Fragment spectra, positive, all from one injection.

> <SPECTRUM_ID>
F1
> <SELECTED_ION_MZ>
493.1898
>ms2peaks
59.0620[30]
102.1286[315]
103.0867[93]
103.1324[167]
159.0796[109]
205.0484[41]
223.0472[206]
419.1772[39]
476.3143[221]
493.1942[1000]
Fragments with one fitting formula: 103.0867 C4H11N2O+, 102.1286 C6H16N+. RT 277 s.

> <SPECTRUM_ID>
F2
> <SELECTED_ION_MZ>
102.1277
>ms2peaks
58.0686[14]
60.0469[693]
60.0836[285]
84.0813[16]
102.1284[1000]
Best ion formula, uncertain: C6H16N+. RT 303 s.

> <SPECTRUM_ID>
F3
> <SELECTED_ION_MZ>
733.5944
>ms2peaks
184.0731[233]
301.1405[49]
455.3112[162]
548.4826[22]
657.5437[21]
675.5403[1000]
Candidate ion formulas, none certain: C40H81N2O9+ 0.08. RT 308 s.

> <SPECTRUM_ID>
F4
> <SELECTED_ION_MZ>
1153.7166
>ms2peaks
520.5072[293]
538.5190[71]
682.5649[258]
700.5613[115]
700.5966[76]
844.6001[94] C42H86NO15+
862.6260[115] C46H88NO13+
1135.7054[281] C57H103N2O20+
1135.7427[102]
1153.7253[1000] C57H105N2O21+ (precursor)
Ion formula C57H105N2O21+; adduct and structure open. Class: Sphingolipids. RT 300 s.

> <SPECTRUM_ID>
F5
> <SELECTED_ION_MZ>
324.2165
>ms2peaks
86.0958[46] C5H12N+
149.0221[474] C8H5O3+
181.0603[46]
205.0890[289]
222.1255[37]
223.1035[69]
241.1682[29]
279.1587[428] C16H23O4+
282.1834[31]
324.2182[1000] C18H30NO4+ (precursor)
Best ion formula, uncertain: C18H30NO4+. A better scan would help confirm this. RT 306 s.

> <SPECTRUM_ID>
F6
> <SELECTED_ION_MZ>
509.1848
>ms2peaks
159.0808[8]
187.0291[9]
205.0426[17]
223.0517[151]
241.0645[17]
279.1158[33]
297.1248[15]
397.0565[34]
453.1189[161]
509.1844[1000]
Reads as metal adduct ion. RT 283 s.

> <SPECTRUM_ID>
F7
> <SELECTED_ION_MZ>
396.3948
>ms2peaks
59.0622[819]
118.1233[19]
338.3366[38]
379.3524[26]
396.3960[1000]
Best ion formula, uncertain: C24H50N3O+. This ion alone may not settle the call. RT 271 s.

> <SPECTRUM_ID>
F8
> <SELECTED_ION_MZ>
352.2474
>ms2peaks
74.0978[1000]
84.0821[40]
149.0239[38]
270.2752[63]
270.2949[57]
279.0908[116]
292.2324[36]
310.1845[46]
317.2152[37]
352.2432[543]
Ion formula C20H34NO4+; adduct and structure open. A better scan would help confirm this. RT 274 s.

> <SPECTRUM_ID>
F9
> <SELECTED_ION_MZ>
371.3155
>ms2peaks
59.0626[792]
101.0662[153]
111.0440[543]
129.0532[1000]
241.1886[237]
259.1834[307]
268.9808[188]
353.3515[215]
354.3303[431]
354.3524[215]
Ion formula C22H43O4+; adduct and structure open. RT 314 s.

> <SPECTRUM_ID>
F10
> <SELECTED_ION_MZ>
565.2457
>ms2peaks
215.1414[17]
223.0512[95] C11H12O3P+
241.0603[13]
271.2052[31] C19H27O+
279.1134[66]
335.1781[50]
397.0566[27]
453.1229[134] C21H27O7P2+
509.1855[560] C25H35O7P2+
565.2476[1000] C29H43O7P2+ (precursor)
Best ion formula, uncertain: C29H43O7P2+. RT 281 s.

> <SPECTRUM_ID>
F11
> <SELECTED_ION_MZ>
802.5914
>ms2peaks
184.0728[100] C5H15NO4P+
784.5793[106] C44H83NO8P+
802.5897[1000] C44H85NO9P+ (precursor)
Best ion formula, uncertain: C44H85NO9P+. RT 300 s.

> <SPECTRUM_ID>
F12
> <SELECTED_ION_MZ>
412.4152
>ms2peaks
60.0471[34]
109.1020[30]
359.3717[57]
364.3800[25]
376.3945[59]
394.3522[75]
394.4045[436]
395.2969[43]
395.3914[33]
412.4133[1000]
Mass differences fit H2O to 394.4045, 2 H2O to 376.3945. Candidate ion formulas, none certain: C26H54NO2+ 0.95. Top candidate: [M+H]+ of C26H53NO2. Assuming C26H54NO2+: assigned ions: 394.4045 C26H52NO+, 376.3945 C26H50N+, 109.1020 C8H13+. RT 278 s.

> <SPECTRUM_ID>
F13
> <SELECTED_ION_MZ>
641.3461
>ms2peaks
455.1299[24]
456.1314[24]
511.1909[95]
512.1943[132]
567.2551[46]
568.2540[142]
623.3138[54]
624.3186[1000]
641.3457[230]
Mass differences fit NH3 to 624.3186. Candidate ion formulas, none certain: C28H53N2O14+ 0.16. RT 281 s.

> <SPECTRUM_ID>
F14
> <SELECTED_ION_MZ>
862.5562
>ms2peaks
361.2727[62] C23H37O3+
363.2888[744] C23H39O3+
385.2719[831]
387.2888[70] C25H39O3+
673.5180[42]
804.6078[216]
809.5112[26]
827.5232[127] C48H76O9P+
845.5349[414] C48H78O10P+
862.5546[1000] C48H81NO10P+ (precursor)
Best ion formula, uncertain: C48H81NO10P+. RT 310 s.

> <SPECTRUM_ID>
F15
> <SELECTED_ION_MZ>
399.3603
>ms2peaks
173.1241[37]
285.2561[35] C21H33+
287.2299[52]
287.2800[47]
313.2812[34]
338.9706[33]
354.3715[143]
381.3521[351] C28H45+
382.3731[38]
399.3630[1000] C28H47O+ (precursor)
Ion C28H47O+, likely [M+H]+ of C28H46O; structure open. Class: Steroids and steroid derivatives. RT 298 s.
Candidates for C28H46O [M+H]+, with the chance of each: 0.25 episterol, C=C(CCC(C)C1CCC2C3=CCC4CC(O)CCC4(C)C3CCC21C)C(C)C; 0.13 fecosterol, C=C(CCC(C)C1CCC2C3=C(CCC21C)C1(C)CCC(O)CC1CC3)C(C)C; 0.06 4alpha-methylzymosterol, CC(C)=CCCC(C)C1CCC2C3=C(CCC21C)C1(C)CCC(O)C(C)C1CC3; 0.06 C=C(CCC(C)C1CCC2C3CCC4CC(O)CCC45CC35CCC12C)C(C)C; 0.05 CC(C)C(C)CCC(C)C1CC=C2C3=CCC4CC(O)CCC4(C)C3CCC21C; 0.45 not listed

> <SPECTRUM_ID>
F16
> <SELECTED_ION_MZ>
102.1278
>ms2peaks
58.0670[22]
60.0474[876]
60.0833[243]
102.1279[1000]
Best ion formula, uncertain: C6H16N+. RT 273 s.

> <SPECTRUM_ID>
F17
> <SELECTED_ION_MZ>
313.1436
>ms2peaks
91.0546[640] C7H7+
149.0230[1000] C8H5O3+
205.0858[212] C12H13O3+
239.0678[48]
271.9413[35]
313.1457[460] C19H21O4+ (precursor)
Likely Benzyl butyl phthalate, CCCCOC(=O)c1ccccc1C(=O)OCc1ccccc1 or a close isomer (C19H20O4, [M+H]+). Class: Benzene and substituted derivatives. RT 265 s.
Candidates for C19H20O4 [M+H]+, with the chance of each: 0.45 Benzyl butyl phthalate, CCCCOC(=O)c1ccccc1C(=O)OCc1ccccc1; 0.55 not listed

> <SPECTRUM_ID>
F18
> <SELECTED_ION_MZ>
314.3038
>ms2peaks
91.0550[137] C7H7+
92.0600[106]
149.0225[178]
150.0242[123]
247.2418[170] C18H31+
256.1640[90]
265.2539[243] C18H33O+
279.2316[166]
297.2783[736] C19H37O2+
314.3051[1000] C19H40NO2+ (precursor)
A weak lead: FA 18:1 methyl ester, C19H36O2, [M+NH4]+. A better scan would help confirm this. RT 291 s.

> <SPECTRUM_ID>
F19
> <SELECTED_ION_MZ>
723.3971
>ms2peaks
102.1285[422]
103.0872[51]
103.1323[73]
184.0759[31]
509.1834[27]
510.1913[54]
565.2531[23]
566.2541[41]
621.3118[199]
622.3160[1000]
Fragments with one fitting formula: 103.0872 C4H11N2O+, 102.1285 C6H16N+. RT 284 s.

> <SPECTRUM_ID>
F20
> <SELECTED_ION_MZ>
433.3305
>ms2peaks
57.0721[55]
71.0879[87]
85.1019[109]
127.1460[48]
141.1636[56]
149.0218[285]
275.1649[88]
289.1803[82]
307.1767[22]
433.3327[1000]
Ion formula C27H45O4+; adduct and structure open. A better scan would help confirm this. RT 307 s.

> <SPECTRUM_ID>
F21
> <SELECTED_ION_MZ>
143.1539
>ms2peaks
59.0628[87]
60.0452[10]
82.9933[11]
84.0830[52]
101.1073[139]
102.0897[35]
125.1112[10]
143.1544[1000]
Ion C8H19N2+, likely [M+H]+ of C8H18N2; structure open. RT 301 s.

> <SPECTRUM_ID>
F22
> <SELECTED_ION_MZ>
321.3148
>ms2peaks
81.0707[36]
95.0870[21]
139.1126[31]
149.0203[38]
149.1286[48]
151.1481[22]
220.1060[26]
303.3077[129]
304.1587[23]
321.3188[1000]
Fragments with one fitting formula: 151.1481 C11H19+, 139.1126 C9H15O+, 81.0707 C6H9+. RT 270 s.

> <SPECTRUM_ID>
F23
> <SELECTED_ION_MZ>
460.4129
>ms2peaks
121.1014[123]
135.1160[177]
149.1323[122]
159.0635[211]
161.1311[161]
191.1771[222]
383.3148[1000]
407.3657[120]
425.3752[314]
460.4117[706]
Ion formula C30H54NO2+; adduct and structure open. A better scan would help confirm this. RT 281 s.

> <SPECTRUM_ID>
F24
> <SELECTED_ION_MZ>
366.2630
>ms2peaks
88.1128[1000] C5H14N+
279.0928[24]
366.2645[288] C21H36NO4+ (precursor)
Best ion formula, uncertain: C21H36NO4+. RT 298 s.

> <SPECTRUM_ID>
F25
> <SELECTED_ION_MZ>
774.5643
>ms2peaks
184.0724[140] C5H15NO4P+
219.1756[6] C15H23O+
522.3582[5]
756.5453[125]
774.5636[1000] C42H81NO9P+ (precursor)
Likely the lipid PC 34:2;O (C42H80NO9P, [M+H]+). RT 280 s.

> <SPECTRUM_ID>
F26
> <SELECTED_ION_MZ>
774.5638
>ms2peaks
184.0728[144] C5H15NO4P+
756.5484[235] C42H79NO8P+
774.5635[1000] C42H81NO9P+ (precursor)
Likely the lipid PC 34:2;O (C42H80NO9P, [M+H]+). RT 265 s.

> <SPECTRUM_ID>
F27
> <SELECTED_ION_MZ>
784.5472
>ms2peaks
184.0712[22]
339.2883[15] C21H39O3+
599.4930[11]
601.4827[21] C38H65O5+
625.5213[106] C41H69O4+
643.5311[219] C41H71O5+
726.3234[21]
726.5106[25] C40H73NO8P+
766.5410[55] C43H77NO8P+
784.5428[1000] C43H79NO9P+ (precursor)
Best ion formula, uncertain: C43H79NO9P+. Class: Glycerophospholipids. RT 295 s.

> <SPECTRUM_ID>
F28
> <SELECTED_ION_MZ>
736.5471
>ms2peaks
116.1441[84] C7H18N+
184.0729[171] C5H15NO4P+
339.2920[26] C24H37N+•
482.3405[25]
496.3430[28]
595.5168[15]
621.3392[14]
623.3014[14]
623.3255[23]
736.5455[1000] C39H79NO9P+ (precursor)
Best ion formula, uncertain: C39H79NO9P+. RT 282 s.

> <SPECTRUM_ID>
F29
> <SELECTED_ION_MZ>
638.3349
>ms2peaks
223.0509[22]
271.2062[22]
279.1138[29]
335.1774[35]
453.1216[50] C21H27O7P2+
509.1856[197] C25H35O7P2+
565.2458[196] C29H43O7P2+
621.3091[1000] C33H51O7P2+
638.3347[226] C33H54NO7P2+ (precursor)
Best ion formula, uncertain: C33H54NO7P2+. RT 299 s.
Candidates for C33H50O7P2 [M+NH4]+, with the chance of each: 0.39 CC(C)(C)c1ccc(OP2OCC3(CO2)COP(=O)(Oc2ccc(C(C)(C)C)cc2C(C)(C)C)OC3)c(C(C)(C)C)c1; 0.61 not listed

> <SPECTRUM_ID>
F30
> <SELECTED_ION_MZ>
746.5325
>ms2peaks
149.0229[7] C8H5O3+
184.0717[153] C9H12O4+•
219.1722[5]
391.2834[11] C24H39O4+
392.2877[15]
605.5377[6]
728.5167[151] C40H75NO8P+
728.5471[46]
746.5292[1000] C40H77NO9P+ (precursor)
Likely the lipid PC 32:2;O (C40H76NO9P, [M+H]+). RT 267 s.

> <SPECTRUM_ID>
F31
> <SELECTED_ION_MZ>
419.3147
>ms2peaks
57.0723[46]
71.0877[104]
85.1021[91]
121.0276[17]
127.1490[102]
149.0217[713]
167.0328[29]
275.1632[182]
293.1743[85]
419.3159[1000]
Likely Diisononyl phthalate, CC(C)CCCCCCOC(=O)c1ccccc1C(=O)OCCCCCCC(C)C or a close isomer (C26H42O4, [M+H]+). RT 293 s.

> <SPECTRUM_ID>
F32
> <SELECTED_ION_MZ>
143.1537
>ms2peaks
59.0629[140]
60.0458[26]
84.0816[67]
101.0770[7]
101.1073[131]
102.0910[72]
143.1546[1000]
Ion C8H19N2+, likely [M+H]+ of C8H18N2; structure open. RT 265 s.

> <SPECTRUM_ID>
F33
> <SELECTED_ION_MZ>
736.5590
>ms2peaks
184.0728[152] C10H11NNaO+
678.5062[1000] C42H65N5NaO+
736.5561[340] C44H71N7NaO+ (precursor)
Best ion formula, uncertain: C44H71N7NaO+. RT 312 s.

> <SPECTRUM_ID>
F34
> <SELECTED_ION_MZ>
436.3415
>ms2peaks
71.0842[44]
149.0230[508] C8H5O3+
167.0370[79]
261.0443[35]
261.1519[67]
279.1568[69] C16H23O4+
391.2857[478] C24H39O4+
419.3259[174]
419.3482[90]
436.3431[1000] C26H46NO4+ (precursor)
Likely Diisononyl phthalate, CC(C)CCCCCCOC(=O)c1ccccc1C(=O)OCCCCCCC(C)C or a close isomer (C26H42O4, [M+NH4]+). Class: Benzene and substituted derivatives. A better scan would help confirm this. RT 304 s.
Candidates for C26H42O4 [M+NH4]+, with the chance of each: 0.71 Diisononyl phthalate, CC(C)CCCCCCOC(=O)c1ccccc1C(=O)OCCCCCCC(C)C; 0.06 Bis(3,5,5-trimethylhexyl) phthalate, CC(CCOC(=O)c1ccccc1C(=O)OCCC(C)CC(C)(C)C)CC(C)(C)C; 0.03 Dinonyl phthalate, CCCCCCCCCOC(=O)c1ccccc1C(=O)OCCCCCCCCC; 0.20 not listed

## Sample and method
Run type: pooled QC
Method: positive mode QTOF lipidomics
Title: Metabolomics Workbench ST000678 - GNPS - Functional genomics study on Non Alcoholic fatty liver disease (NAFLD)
